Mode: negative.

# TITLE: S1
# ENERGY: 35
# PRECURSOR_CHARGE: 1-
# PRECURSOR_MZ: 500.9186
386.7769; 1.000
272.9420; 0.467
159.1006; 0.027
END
Reads as inorganic or metal-containing ion. A better scan would help confirm this. Elutes at 288 s.

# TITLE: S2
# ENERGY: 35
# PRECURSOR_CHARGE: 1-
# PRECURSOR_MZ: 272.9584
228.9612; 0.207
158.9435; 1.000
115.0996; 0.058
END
Reads as inorganic or metal-containing ion. Elutes at 289 s.

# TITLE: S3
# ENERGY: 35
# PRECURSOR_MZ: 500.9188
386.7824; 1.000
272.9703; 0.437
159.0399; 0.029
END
Reads as inorganic or metal-containing ion. A better scan would help confirm this. Elutes at 289 s.

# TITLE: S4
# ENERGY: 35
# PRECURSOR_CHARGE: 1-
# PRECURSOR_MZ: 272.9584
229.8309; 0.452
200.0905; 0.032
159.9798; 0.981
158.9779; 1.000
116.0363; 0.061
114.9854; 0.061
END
Reads as inorganic or metal-containing ion. A better scan would help confirm this. Elutes at 290 s.

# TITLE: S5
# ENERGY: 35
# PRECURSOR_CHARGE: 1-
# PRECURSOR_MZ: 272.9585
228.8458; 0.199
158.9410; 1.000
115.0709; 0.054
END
Reads as inorganic or metal-containing ion. A better scan would help confirm this. Elutes at 290 s.

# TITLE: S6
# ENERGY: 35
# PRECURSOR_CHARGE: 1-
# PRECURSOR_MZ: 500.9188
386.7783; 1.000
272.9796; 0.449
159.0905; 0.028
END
Reads as inorganic or metal-containing ion. A better scan would help confirm this. Elutes at 291 s.

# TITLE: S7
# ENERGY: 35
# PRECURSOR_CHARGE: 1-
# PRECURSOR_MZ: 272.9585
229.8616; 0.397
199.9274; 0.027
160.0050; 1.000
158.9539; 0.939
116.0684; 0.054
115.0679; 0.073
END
Reads as inorganic or metal-containing ion. A better scan would help confirm this. Elutes at 291 s.

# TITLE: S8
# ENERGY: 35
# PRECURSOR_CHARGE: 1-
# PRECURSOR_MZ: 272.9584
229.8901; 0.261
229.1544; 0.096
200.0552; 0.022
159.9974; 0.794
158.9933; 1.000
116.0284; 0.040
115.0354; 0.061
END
Reads as inorganic or metal-containing ion. A better scan would help confirm this. Elutes at 293 s.

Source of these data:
Listed for the study as a whole: Jatropha curcas, blank sample
Mass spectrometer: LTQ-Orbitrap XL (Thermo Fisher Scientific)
Sample metadata: organism: Jatropha curcas; dev stage: stage 3; tissue: fruit; isolate: KDRI2022_SE15_JC0003
Project: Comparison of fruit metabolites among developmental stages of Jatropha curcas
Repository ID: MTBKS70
